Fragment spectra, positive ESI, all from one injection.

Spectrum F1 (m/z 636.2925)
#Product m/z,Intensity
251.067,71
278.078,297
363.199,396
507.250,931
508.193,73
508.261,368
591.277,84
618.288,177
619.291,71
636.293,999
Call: Ion C29H47N3NaO9S+, likely [M+Na]+ of C29H47N3O9S; structure open. RT = 4.3 min

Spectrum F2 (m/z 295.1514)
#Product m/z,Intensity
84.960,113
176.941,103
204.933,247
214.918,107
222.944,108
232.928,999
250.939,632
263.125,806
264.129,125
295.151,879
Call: Ion C14H24NaO5+, likely [M+Na]+ of C14H24O5; structure open. Some main peaks are unassigned, so the spectrum may be mixed. RT = 4.3 min

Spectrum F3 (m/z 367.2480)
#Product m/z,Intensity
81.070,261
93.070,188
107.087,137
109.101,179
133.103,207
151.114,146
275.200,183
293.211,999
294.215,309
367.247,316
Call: Tentative composition C21H35O5+. A better scan would help confirm this. RT = 4.3 min.
Chance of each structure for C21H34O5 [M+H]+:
- Cortolone, CC12CCC(O)CC1CCC1C2C(=O)CC2(C)C1CCC2(O)C(O)CO (10%)
- not listed (90%)

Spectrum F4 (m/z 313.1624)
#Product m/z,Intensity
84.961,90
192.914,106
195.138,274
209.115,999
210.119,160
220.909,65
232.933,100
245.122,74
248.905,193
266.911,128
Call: Tentative composition C14H26NaO6+. This ion alone may not settle the call. RT = 4.3 min

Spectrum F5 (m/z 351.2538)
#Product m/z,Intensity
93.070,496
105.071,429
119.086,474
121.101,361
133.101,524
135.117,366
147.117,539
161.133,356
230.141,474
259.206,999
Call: Ion C21H35O4+, likely [M+H]+ of C21H34O4; structure open. RT = 4.3 min

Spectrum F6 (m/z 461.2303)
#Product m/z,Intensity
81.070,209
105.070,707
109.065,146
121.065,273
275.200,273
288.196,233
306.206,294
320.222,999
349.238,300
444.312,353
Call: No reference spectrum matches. Formula: undetermined. By mass alone: 105.070 C8H9+, 81.070 C6H9+. RT = 4.4 min

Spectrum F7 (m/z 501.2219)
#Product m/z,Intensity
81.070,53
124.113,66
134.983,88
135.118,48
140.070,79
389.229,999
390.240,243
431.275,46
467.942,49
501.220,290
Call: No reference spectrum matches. Formula: undetermined. By mass alone: 124.113 C8H14N+, 81.070 C6H9+. RT = 4.4 min

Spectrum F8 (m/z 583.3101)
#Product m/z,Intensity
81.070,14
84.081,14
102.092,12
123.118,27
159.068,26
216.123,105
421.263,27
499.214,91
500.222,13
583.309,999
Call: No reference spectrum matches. Formula: undetermined. By mass alone: 102.092 C5H12NO+, 84.081 C5H10N+, 81.070 C6H9+. RT = 4.4 min

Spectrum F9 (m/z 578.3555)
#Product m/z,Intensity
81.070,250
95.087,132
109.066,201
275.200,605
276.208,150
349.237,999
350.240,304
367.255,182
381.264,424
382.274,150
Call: Ion C28H52NO11+, likely [M+NH4]+ of C28H48O11; structure open. RT = 4.4 min

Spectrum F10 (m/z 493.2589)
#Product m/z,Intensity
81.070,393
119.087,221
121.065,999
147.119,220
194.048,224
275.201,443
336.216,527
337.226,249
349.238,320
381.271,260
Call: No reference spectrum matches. Formula: undetermined. By mass alone: 121.065 C8H9O+, 81.070 C6H9+. RT = 4.4 min

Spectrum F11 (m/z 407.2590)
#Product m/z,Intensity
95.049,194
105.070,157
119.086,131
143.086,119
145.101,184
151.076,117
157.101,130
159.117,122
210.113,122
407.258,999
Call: Tentative composition C27H35O3+. RT = 4.4 min

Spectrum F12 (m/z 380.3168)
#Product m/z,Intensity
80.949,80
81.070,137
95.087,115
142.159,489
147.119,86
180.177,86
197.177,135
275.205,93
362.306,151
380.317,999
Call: Tentative composition C23H42NO3+. A better scan would help confirm this. RT = 4.4 min

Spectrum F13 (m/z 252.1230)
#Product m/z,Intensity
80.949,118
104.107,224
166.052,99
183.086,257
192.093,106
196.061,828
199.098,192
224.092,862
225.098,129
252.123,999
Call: Tentative composition C13H18NO4+. RT = 4.4 min.
Chance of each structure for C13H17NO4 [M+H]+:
- CCOC(=O)c1cc(C(=O)OCC)c(C)nc1C (38%)
- not listed (62%)

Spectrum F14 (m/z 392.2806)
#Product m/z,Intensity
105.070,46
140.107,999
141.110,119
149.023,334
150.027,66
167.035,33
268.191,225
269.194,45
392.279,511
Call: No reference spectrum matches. Ranked ion formulas (unconfirmed): C23H38NO4+ (75% of fragment height). RT = 4.4 min

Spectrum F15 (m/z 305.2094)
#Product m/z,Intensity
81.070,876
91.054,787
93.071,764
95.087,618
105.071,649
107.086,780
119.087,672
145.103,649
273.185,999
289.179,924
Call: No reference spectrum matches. Formula: undetermined. By mass alone: 107.086 C8H11+, 93.071 C7H9+, 91.054 C7H7+, 81.070 C6H9+. Often a marker: 91.054 (benzyl or tropylium); isomers are possible. RT = 4.4 min

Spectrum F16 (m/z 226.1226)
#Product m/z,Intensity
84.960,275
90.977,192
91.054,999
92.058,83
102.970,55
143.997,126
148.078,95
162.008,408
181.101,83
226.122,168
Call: Fragments: 181.101 C14H13+, 91.054 C7H7+. Tentative composition C15H16NO+. RT = 4.4 min

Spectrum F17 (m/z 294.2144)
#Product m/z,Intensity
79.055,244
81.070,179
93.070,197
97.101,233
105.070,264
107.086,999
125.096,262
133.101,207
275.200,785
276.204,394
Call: Ion formula C18H29O3+; adduct and structure open. The selected precursor is its M+1 isotope peak. RT = 4.4 min

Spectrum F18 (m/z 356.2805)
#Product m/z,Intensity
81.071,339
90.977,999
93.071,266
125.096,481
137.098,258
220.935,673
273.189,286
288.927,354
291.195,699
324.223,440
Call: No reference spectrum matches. Formula: undetermined. By mass alone: 81.071 C6H9+. RT = 4.4 min

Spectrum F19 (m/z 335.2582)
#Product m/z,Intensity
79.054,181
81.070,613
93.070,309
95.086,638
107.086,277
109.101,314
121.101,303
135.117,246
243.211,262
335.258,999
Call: A weak lead: MG 18:3, C21H36O4, [M+H-H2O]+. RT = 4.5 min

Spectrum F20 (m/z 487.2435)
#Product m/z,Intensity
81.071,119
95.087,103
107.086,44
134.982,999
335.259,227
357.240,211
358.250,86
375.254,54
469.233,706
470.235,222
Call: Tentative composition C22H41NaO8P+. RT = 4.5 min

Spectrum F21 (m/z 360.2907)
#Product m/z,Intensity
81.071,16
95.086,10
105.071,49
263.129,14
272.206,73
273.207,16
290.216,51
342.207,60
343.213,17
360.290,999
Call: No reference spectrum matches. Formula: undetermined. By mass alone: 95.086 C7H11+, 81.071 C6H9+. RT = 4.5 min

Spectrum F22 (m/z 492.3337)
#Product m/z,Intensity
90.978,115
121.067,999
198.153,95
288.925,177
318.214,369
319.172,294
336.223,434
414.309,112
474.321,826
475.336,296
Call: Tentative composition C28H46NO6+. Some main peaks are unassigned, so the spectrum may be mixed. RT = 4.5 min

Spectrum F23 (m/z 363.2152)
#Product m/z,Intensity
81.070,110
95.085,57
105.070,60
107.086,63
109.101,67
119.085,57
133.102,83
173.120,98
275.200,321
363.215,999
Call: Ion C19H32NaO5+, likely [M+Na]+ of C19H32O5; structure open. A better scan would help confirm this. RT = 4.5 min

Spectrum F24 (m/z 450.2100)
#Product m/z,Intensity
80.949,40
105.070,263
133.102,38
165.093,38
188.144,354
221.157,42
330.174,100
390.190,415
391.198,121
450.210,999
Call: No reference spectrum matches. Formula: undetermined. Losses from the precursor: C2H4O2 to 390.190. By mass alone: 105.070 C8H9+. RT = 4.5 min

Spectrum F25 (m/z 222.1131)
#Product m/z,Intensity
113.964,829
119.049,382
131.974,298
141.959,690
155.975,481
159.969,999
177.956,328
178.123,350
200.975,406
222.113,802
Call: Tentative composition C12H16NO3+. A better scan would help confirm this. Some main peaks are unassigned, so the spectrum may be mixed. RT = 4.5 min

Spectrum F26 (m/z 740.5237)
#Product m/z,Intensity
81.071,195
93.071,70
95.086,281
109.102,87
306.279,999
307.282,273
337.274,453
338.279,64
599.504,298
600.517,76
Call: Ion C41H75NO8P+, likely [M+H]+ of C41H74NO8P; structure open. Likely class: Glycerophospholipids. RT = 4.5 min.
Chance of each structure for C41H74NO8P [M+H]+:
- LNAPE 18:2/N-18:2, CCCCCC=CCC=CCCCCCCCC(=O)NCCOP(=O)(O)OCC(O)COC(=O)CCCCCCCC=CCC=CCCCCC (30%)
- not listed (70%)

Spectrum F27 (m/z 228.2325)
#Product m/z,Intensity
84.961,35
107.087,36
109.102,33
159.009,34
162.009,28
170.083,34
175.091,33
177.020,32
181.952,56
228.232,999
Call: Tentative composition C14H30NO+. RT = 4.5 min

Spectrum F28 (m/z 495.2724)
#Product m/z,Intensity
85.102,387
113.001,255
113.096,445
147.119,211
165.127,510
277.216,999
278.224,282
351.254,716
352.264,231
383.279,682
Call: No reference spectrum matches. Formula: undetermined. By mass alone: 85.102 C6H13+. RT = 4.5 min

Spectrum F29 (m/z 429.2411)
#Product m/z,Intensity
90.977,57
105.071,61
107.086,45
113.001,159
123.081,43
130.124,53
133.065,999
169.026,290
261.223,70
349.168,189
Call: [M+Na]+ of C27H34O3; a weak lead is Nandrolone phenpropionate, CC12CCC3C4CCC(=O)C=C4CCC3C1CCC2OC(=O)CCc1ccccc1 or something close to it. This ion alone may not settle the call. RT = 4.5 min

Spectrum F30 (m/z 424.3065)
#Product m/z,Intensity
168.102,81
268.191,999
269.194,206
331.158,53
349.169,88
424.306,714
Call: Tentative composition C24H42NO5+. This ion alone may not settle the call. RT = 4.6 min

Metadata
Source: Zea mays
Mass spectrometer: Q-Exactive
Preparation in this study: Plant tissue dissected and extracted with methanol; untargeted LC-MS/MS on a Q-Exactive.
This injection: extract: methanol; material: corn plant tissue; treatment: untreated control
Project: Corn-Bacillus Interaction V
Keywords: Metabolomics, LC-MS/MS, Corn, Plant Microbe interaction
